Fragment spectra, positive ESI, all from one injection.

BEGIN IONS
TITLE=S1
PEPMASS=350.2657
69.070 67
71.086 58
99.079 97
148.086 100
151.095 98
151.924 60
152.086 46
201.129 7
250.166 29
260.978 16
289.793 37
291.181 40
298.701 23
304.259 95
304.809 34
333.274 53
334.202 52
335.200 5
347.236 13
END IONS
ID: Losses from the precursor: CH2O2 to 304.259. By mass alone: 148.086 C8H10N3+, 71.086 C5H11+, 69.070 C5H9+. Retention 7.8 min.

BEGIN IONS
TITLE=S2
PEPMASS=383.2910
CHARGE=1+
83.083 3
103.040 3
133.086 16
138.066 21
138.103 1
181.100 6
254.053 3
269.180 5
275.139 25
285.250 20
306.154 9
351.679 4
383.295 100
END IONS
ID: By mass alone: 138.066 C6H8N3O+, 103.040 C4H7O3+. Retention 7.8 min.

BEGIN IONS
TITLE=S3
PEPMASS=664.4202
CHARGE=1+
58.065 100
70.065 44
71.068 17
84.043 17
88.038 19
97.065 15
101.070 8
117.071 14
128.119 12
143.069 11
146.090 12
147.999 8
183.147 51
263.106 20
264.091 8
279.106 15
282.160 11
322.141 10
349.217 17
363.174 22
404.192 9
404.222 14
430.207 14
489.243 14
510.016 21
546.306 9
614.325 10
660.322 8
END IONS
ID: By mass alone: 117.071 C9H9+, 101.070 C4H9N2O+, 97.065 C6H9O+, 88.038 C3H6NO2+, 70.065 C4H8N+, 58.065 C3H8N+. Commonly read as 70.065 (proline immonium), though other structures fit. Retention 7.8 min.

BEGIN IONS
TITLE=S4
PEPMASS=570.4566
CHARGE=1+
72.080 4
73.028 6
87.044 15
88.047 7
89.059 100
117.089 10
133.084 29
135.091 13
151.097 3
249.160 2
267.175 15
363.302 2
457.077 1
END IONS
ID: Ion C29H64NO9+, likely [M+NH4]+ of C29H60O9; structure open. Class: Organooxygen compounds. This scan alone may not settle the call. Retention 7.9 min.
Fragment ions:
m/z 73.028 C3H5O2+
m/z 87.044 C4H7O2+
m/z 89.059 C4H9O2+
m/z 267.175 C19H23O+
Structure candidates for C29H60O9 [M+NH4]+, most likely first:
0.48 CCCCCCCCCCCCCOCCOCCOCCOCCOCCOCCOCCOCCO
0.04 CC(C)CCCCCCCCCCOCCOCCOCCOCCOCCOCCOCCOCCO
0.04 CCCCCCCCCCCC(C)OCCOCCOCCOCCOCCOCCOCCOCCO
0.44 other

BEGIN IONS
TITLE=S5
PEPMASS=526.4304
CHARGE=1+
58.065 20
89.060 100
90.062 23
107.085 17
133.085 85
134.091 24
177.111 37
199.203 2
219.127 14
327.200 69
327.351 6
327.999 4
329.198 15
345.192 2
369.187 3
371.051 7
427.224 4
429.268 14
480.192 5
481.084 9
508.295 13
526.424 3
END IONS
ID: The ion is C27H60NO8+. Class: Organooxygen compounds. This scan alone may not settle the call. Retention 7.9 min.
Fragment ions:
m/z 107.085 C8H11+
m/z 327.200 C14H31O8+

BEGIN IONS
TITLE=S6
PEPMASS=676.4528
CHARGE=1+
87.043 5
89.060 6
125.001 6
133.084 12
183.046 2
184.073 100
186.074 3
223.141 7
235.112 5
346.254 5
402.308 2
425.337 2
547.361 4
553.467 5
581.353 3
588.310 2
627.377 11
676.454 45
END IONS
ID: Ion C35H67NO9P+, likely [M+H]+ of C35H66NO9P; structure open. Class: Glycerophospholipids. Retention 8.0 min.
Fragment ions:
m/z 87.043 C4H7O2+
m/z 184.073 C5H15NO4P+
m/z 235.112 C17H15O+
m/z 346.254 C25H32N+
m/z 676.454 C35H67NO9P+ precursor

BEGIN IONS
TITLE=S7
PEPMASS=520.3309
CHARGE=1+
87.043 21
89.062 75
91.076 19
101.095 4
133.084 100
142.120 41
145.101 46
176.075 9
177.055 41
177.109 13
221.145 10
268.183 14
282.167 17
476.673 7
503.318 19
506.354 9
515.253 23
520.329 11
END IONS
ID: The ion is C22H50NO12+. Retention 8.1 min.

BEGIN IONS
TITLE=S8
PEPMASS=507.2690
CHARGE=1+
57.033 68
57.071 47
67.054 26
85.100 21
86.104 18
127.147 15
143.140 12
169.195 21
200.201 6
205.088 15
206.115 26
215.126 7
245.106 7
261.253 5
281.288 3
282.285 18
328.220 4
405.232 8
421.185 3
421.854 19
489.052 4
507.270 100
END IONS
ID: [M+Na]+ of C29H40O6; a weak lead is CCCc1ccc(C2OC(C(O)CO)C3OC(c4ccc(CCC)cc4)OC(CCC)C3O2)cc1 or something close to it. Another ion of the same compound would help confirm this. Retention 8.1 min.
Fragment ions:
m/z 57.033 C3H5O+
m/z 57.071 C4H9+
m/z 67.054 C5H7+
m/z 127.147 C9H19+
m/z 169.195 C12H25+
m/z 215.126 C9H20NaO4+
m/z 507.270 C29H40NaO6+ precursor

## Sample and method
Source: Tolypocladium inflatum
MS platform: 6545 Q-TOF LC/MS
Preparation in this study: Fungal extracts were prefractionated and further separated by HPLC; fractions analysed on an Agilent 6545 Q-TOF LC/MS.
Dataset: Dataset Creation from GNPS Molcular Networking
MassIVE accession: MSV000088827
